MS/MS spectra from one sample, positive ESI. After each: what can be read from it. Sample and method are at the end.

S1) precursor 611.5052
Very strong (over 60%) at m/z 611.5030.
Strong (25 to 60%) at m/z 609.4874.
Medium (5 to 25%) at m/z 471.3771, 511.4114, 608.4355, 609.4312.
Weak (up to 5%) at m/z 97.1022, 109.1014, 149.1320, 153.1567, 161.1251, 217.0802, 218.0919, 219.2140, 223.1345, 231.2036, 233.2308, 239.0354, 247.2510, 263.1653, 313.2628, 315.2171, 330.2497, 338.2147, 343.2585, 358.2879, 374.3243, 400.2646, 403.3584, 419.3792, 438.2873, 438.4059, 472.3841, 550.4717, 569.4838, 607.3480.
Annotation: Tentative composition C40H67O4+. This scan alone may not settle the call. Retention time: 832 s.

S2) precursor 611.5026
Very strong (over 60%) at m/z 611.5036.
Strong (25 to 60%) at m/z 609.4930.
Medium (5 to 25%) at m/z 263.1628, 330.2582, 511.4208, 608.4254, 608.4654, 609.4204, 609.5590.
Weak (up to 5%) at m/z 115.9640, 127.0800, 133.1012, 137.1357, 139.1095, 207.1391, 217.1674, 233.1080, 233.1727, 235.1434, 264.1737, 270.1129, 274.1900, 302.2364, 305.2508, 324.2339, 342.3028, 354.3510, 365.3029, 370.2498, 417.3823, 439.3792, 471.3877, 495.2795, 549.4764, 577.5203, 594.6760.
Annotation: Tentative composition C40H67O4+. This scan alone may not settle the call. Retention time: 833 s.

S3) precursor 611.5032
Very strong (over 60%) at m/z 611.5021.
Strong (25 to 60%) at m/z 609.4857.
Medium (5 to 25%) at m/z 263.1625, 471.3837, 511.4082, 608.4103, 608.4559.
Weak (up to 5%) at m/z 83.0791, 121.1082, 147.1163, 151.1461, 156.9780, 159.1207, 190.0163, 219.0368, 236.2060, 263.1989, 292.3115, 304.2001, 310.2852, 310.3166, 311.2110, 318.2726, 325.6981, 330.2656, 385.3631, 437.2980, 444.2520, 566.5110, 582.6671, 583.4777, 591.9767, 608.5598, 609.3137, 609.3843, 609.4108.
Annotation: Tentative composition C40H67O4+. This scan alone may not settle the call. Retention time: 834 s.

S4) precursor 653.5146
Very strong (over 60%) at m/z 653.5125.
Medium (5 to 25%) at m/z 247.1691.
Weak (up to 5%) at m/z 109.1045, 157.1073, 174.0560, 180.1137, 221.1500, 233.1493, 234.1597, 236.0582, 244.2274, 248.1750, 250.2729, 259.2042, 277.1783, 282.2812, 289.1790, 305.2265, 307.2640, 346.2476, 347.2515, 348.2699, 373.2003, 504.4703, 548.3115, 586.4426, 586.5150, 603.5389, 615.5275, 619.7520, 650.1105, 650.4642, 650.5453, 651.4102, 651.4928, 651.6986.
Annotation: Tentative composition C40H70NaO5+. This ion alone may not settle the call. Retention time: 836 s.

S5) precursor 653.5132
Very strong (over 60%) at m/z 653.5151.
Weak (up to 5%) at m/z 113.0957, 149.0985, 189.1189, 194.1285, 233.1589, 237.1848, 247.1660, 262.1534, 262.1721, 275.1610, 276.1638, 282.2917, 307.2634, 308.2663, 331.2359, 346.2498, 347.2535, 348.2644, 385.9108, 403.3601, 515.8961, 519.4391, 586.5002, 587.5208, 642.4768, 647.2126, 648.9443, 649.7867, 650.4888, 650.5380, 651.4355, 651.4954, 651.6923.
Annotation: Tentative composition C40H70NaO5+. This ion alone may not settle the call. Retention time: 837 s.

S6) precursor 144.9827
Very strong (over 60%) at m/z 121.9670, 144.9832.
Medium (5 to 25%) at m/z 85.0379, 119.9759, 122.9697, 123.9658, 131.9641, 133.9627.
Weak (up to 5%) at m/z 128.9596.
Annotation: Reads as inorganic or metal-containing ion. (p = 0.80). Retention time: 837 s.

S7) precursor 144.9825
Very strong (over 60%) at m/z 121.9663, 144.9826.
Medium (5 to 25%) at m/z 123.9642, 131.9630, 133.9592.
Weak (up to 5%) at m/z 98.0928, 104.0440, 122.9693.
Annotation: Reads as inorganic or metal-containing ion. (p = 0.80). Retention time: 840 s.

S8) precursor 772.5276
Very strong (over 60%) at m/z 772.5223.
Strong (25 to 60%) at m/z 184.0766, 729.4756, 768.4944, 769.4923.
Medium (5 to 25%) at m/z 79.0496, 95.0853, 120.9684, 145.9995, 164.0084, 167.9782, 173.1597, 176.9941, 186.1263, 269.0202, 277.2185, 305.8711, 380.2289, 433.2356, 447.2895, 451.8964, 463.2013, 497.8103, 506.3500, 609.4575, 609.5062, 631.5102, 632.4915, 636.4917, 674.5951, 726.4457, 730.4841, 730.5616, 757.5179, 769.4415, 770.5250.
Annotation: Tentative composition C43H76NNaO7P+. Retention time: 846 s.

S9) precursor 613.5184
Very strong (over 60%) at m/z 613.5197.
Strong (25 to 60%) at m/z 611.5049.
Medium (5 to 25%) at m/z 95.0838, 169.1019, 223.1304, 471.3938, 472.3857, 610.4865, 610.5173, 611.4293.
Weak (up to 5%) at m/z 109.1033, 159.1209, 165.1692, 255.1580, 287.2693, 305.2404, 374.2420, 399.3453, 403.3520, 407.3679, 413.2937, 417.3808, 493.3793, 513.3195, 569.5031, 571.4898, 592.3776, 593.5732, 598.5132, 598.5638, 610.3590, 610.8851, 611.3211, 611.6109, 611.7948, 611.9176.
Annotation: Tentative composition C40H69O4+. This scan alone may not settle the call. Retention time: 854 s.

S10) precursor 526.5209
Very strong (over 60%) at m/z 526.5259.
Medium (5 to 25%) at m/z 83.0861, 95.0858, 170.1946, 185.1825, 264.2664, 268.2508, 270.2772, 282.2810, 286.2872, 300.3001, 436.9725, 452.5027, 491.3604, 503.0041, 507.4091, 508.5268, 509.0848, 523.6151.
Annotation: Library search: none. No confident formula. By mass alone: 95.0858 C7H11+, 83.0861 C6H11+. Retention time: 858 s.

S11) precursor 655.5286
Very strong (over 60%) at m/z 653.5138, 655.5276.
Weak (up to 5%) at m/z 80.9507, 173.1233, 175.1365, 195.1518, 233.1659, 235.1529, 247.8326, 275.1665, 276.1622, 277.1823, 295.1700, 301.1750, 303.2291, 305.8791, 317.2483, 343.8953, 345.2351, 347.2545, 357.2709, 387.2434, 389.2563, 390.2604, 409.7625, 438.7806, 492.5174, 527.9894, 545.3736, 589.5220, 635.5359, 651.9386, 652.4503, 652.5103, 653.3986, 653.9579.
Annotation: Tentative composition C40H72NaO5+. This scan alone may not settle the call. Retention time: 862 s.

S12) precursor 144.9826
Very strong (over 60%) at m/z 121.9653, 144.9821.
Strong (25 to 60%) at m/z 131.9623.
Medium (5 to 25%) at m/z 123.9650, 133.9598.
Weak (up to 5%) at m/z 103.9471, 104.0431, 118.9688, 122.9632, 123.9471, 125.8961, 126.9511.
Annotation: Reads as inorganic or metal-containing ion. (p = 0.80). Retention time: 865 s.

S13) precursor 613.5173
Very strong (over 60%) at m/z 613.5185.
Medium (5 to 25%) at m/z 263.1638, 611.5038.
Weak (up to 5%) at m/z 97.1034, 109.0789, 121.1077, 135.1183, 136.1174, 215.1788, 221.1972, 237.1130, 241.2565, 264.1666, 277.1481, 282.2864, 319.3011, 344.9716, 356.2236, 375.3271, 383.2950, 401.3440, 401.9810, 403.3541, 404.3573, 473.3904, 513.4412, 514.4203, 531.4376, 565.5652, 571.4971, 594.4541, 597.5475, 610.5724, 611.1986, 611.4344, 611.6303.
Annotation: Tentative composition C40H69O4+. This scan alone may not settle the call. Retention time: 865 s.

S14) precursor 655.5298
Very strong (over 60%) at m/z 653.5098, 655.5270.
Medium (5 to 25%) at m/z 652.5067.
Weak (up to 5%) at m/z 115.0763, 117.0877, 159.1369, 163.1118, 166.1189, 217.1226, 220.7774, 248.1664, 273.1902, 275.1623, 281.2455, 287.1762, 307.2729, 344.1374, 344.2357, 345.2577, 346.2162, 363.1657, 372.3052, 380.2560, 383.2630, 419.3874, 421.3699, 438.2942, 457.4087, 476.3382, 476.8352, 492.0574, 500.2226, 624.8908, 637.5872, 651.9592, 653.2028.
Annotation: Tentative composition C40H72NaO5+. This scan alone may not settle the call. Retention time: 866 s.

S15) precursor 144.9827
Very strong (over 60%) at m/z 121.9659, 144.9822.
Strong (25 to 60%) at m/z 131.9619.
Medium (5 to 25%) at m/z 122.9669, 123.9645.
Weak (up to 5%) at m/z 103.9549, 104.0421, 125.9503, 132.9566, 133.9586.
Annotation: Reads as inorganic or metal-containing ion. (p = 0.80). Retention time: 869 s.

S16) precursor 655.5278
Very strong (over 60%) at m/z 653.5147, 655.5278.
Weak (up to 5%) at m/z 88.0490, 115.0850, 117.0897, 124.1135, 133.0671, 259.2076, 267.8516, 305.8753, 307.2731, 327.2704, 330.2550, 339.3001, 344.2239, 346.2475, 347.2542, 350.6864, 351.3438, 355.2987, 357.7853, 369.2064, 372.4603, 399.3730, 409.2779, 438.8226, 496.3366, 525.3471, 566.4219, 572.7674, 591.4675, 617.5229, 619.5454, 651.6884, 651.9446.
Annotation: Tentative composition C40H72NaO5+. This scan alone may not settle the call. Retention time: 869 s.

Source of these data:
Sample origin: Mus musculus
Mass spectrometer: maXis
Preparation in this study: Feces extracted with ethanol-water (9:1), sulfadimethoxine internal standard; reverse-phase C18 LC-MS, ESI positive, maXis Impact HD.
Strain: C57Bl/6
Genotype: Iga knockout
Material: feces
Health: obese no IgA
Treatment: high-fat diet
Antibiotics: none
Extract: ethanol-water (9:1)
Method: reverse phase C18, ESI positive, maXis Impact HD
Time: 11 months
Title: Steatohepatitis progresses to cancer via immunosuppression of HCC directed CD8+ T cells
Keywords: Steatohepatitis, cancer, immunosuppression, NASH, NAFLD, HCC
